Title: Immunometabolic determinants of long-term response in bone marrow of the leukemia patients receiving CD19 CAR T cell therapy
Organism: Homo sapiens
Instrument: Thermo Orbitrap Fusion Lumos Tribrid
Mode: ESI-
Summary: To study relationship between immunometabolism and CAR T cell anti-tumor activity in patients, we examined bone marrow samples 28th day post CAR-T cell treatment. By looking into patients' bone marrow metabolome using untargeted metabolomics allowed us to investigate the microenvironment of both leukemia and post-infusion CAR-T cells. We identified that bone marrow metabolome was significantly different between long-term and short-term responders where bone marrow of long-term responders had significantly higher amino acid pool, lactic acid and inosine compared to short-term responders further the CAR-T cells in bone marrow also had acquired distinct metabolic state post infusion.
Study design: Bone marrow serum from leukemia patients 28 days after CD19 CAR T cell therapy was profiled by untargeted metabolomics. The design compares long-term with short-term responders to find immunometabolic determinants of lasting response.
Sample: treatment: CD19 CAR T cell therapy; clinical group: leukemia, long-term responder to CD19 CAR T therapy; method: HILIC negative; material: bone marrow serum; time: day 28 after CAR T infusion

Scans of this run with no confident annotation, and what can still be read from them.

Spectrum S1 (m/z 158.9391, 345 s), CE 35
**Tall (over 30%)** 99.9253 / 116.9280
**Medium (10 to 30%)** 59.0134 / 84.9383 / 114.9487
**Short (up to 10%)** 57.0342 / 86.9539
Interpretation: Reads as inorganic or metal-containing ion. Estimated probability 0.80.

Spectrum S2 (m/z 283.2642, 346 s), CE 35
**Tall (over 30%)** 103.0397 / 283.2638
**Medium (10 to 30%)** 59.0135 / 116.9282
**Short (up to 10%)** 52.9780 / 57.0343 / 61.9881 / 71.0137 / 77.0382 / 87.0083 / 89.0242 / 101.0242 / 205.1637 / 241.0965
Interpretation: Best ion formula, uncertain: C18H35O2-.

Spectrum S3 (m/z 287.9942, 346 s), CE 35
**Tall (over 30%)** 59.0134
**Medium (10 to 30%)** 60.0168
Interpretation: By mass alone: 59.0134 C2H3O2-. Candidate ion formulas, none certain: C8H8N3O5P2- (score 0.37, explains 64%).

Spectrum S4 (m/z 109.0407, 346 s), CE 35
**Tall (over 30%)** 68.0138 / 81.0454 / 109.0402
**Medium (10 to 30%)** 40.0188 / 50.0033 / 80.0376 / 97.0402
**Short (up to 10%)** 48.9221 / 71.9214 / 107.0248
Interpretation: [M-H]- of C5H6N2O; best candidate, uncertain: Imidazole-4-acetaldehyde, O=CCc1c[nH]cn1. Estimated probability 0.56.
Assigned peaks: m/z 109.0402 C5H5N2O- precursor; m/z 81.0454 C4H5N2-; m/z 80.0376 C4H4N2-•; m/z 68.0138 C3H2NO-; m/z 50.0033 C3N-; m/z 40.0188 C2H2N-
Ranked candidates for C5H6N2O [M-H]-: Imidazole-4-acetaldehyde, O=CCc1c[nH]cn1: 56%; 2-methyl-1H-imidazole-5-carbaldehyde, Cc1ncc(C=O)[nH]1: 7%; 2-(1H-imidazol-2-yl)ethenol, OC=Cc1ncc[nH]1: 3%; other: 34%

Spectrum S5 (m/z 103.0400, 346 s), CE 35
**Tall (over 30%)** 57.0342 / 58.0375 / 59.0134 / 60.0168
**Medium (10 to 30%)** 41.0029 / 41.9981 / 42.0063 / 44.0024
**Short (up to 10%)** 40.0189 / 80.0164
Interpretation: The ion is C4H7O3-. Much of the strong signal is not assigned to this ion.

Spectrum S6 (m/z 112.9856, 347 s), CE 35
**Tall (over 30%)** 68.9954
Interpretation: Tentatively Trifluoroacetic acid, O=C(O)C(F)(F)F or a related isomer (C2HF3O2, [M-H]-). Estimated probability 0.52.
Assigned peaks: m/z 68.9954 CF3-
Ranked candidates for C2HF3O2 [M-H]-: Trifluoroacetic acid, O=C(O)C(F)(F)F: 49%; other: 51%

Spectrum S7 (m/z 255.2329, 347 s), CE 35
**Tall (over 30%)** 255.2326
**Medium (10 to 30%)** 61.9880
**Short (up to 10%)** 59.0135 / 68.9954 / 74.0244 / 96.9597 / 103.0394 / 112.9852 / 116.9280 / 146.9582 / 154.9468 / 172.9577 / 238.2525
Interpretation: Best ion formula, uncertain: C16H31O2-.

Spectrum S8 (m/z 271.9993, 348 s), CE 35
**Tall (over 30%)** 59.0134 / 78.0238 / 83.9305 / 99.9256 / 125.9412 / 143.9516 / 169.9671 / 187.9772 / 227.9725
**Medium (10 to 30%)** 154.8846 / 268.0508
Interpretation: Reads as inorganic or metal-containing ion. Estimated probability 0.65.
